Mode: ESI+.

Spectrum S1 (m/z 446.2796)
133.0851, 48 [C6H13O3+] | 177.1089, 33 | 195.1214, 154 | 349.2932, 1000 [C19H41O5+] | 350.2983, 199 | 351.2903, 27 | 366.3182, 193 | 367.3247, 52 | 429.2567, 22
-> Tentatively CCCCCCCCCCCOCCOCCOCCOCCOS(=O)(=O)O or a related isomer (C19H40O8S, [M+NH4]+). Elutes at 334 s.
Ranked candidates for C19H40O8S [M+NH4]+: CCCCCCCCCCCOCCOCCOCCOCCOS(=O)(=O)O, p=0.62 | something else, p=0.38

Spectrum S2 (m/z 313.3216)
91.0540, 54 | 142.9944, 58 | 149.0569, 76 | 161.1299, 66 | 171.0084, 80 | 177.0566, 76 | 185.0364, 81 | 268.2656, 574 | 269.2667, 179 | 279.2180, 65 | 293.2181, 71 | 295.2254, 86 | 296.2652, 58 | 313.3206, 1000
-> Best ion formula, uncertain: C19H41N2O+. A better scan would help confirm this. Elutes at 336 s.

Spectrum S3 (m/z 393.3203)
89.0574, 150 | 107.0719, 46 | 133.0854, 308 | 151.0924, 57 | 155.1426, 43 [C10H19O+] | 156.1844, 56 | 177.1152, 155 | 199.1689, 626 [C12H23O2+] | 199.2051, 46 [C13H27O+] | 239.1480, 514 [C10H23O6+] | 243.2312, 85 [C15H31O2+] | 287.2619, 63 | 349.2895, 75 | 393.3180, 1000 [precursor]
-> Ion C21H45O6+, likely [M+H]+ of C21H44O6; structure open. A better scan would help confirm this. Elutes at 337 s.
Ranked candidates for C21H44O6 [M+H]+: 2-[2-[2-[2-(2-undecoxyethoxy)ethoxy]ethoxy]ethoxy]ethanol, CCCCCCCCCCCOCCOCCOCCOCCOCCO, p=0.24 | CCCCCCCC(C)CCOCCOCCOCCOCCOCCO, p=0.05 | CCCCCCCCC(C)COCCOCCOCCOCCOCCO, p=0.04 | CCCCCCC(CCCC)OCCOCCOCCOCCOCCO, p=0.04 | CCCCCCC(C)CCCOCCOCCOCCOCCOCCO, p=0.03 | something else, p=0.60

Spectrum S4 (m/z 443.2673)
99.0713, 44 | 169.0939, 58 | 171.1359, 47 | 177.1046, 46 | 179.1526, 57 | 195.1196, 103 [C12H19S+] | 198.1416, 80 | 241.1574, 62 [C17H21O+] | 243.1685, 57 | 258.1917, 45 | 279.2053, 44 | 363.3117, 1000 [C20H43O5+] | 364.3157, 253 | 377.1349, 53
-> Best ion formula, uncertain: C20H43O8S+. A better scan would help confirm this. Elutes at 353 s.
Ranked candidates for C20H42O8S [M+H]+: CCCCCCCCCCCCOCCOCCOCCOCCOS(=O)(=O)O, p=0.24 | CCCCCCCCCCOCCOCCOCCOCCCCOS(=O)(=O)O, p=0.04 | something else, p=0.72

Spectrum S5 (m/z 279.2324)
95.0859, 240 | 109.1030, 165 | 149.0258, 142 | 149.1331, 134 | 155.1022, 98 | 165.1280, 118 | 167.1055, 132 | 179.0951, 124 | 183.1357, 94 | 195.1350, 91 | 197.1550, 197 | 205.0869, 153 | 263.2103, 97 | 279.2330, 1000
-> Best ion formula, uncertain: C18H31O2+. Elutes at 354 s.

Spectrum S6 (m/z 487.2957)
89.0583, 47 [C4H9O2+] | 103.0796, 38 | 161.1273, 34 | 177.1125, 86 [C8H17O4+] | 221.1490, 44 | 239.1444, 101 | 296.2384, 35 | 327.1981, 54 [C14H31O8+] | 407.3385, 1000 [C22H47O6+] | 408.3374, 216 | 409.3419, 121 | 445.2216, 38 | 467.3746, 43 | 468.3618, 45
-> Best ion formula, uncertain: C22H47O9S+. Another ion of the same compound would help confirm this. Elutes at 355 s.

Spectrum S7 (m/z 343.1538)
99.0808, 60 [C6H11O+] | 105.0315, 105 | 139.1449, 57 | 161.1360, 45 | 162.0985, 50 | 163.0748, 1000 [C10H11O2+ (piece *CC(C)OC(=O)c1ccccc1)] | 164.0778, 115 | 207.0857, 57 | 225.1489, 57 | 233.1873, 46 | 240.2300, 430 | 276.2155, 51 | 283.2339, 44 | 315.2125, 64
-> Likely Di(propylene glycol) dibenzoate, CC(COCC(C)OC(=O)c1ccccc1)OC(=O)c1ccccc1 (C20H22O5, [M+H]+). Elutes at 360 s.
Ranked candidates for C20H22O5 [M+H]+: Di(propylene glycol) dibenzoate, CC(COCC(C)OC(=O)c1ccccc1)OC(=O)c1ccccc1, p=0.79 | 2-(2-benzoyloxypropoxy)propyl benzoate, CC(COC(=O)c1ccccc1)OCC(C)OC(=O)c1ccccc1, p=0.06 | something else, p=0.15

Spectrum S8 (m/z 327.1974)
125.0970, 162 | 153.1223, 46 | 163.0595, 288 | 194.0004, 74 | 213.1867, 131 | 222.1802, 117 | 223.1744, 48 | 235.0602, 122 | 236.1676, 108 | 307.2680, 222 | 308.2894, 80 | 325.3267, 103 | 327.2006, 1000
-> Best ion formula, uncertain: C18H31O3S+. A better scan would help confirm this. Elutes at 361 s.

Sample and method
Source: Homo sapiens
Mass spectrometer: maXis
Preparation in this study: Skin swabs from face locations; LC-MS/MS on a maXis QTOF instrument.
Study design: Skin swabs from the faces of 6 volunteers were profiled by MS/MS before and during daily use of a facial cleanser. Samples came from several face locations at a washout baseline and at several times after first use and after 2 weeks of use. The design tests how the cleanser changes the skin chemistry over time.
Sample: treatment: Colgate facial cleanser; material: facial skin swab; time: day 14, 24 hours after use
Title: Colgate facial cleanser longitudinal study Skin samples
